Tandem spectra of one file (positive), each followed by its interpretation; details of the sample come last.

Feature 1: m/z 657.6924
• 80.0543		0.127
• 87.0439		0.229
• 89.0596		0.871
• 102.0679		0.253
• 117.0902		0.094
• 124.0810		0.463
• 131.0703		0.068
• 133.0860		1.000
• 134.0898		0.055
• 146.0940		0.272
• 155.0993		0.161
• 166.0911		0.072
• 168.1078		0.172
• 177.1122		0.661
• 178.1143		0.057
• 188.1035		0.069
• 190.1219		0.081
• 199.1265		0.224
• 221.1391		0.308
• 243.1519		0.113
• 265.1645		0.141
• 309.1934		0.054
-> Low-mass fragments fit 131.0703 C6H11O3+, 89.0596 C4H9O2+, 87.0439 C4H7O2+. Possible markers: 89.0596 (polyethylene glycol unit). It comes off at 4.5 min.

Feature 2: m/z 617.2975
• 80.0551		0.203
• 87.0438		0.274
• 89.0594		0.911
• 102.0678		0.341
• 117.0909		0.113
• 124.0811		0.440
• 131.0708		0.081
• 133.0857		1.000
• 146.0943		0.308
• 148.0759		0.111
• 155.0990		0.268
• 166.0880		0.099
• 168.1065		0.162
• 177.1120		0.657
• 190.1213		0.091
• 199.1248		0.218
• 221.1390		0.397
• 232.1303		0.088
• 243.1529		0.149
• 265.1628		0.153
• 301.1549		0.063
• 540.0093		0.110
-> Best ion formula, uncertain: C34H41N4O7+. This ion alone may not settle the call. Confidence 0.63. It comes off at 4.5 min.
Peak formulas, by exact mass: 301.1549 C17H21N2O3+ | 148.0759 C9H10NO+ | 131.0708 C6H11O3+ | 117.0909 C6H13O2+ | 87.0438 C4H7O2+

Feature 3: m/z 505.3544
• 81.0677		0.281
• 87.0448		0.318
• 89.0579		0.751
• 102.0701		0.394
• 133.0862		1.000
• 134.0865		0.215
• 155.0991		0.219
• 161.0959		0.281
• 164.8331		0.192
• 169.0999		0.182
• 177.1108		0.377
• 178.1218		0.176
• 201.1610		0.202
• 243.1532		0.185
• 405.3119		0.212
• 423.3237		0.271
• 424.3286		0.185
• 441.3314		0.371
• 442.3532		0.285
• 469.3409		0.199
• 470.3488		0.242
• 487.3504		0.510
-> Not annotated. It comes off at 4.6 min.

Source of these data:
Source: Homo sapiens
Instrument: maXis
Study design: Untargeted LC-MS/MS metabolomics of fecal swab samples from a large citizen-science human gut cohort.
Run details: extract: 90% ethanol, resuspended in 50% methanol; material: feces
Dataset: AmericanGut3K dataset
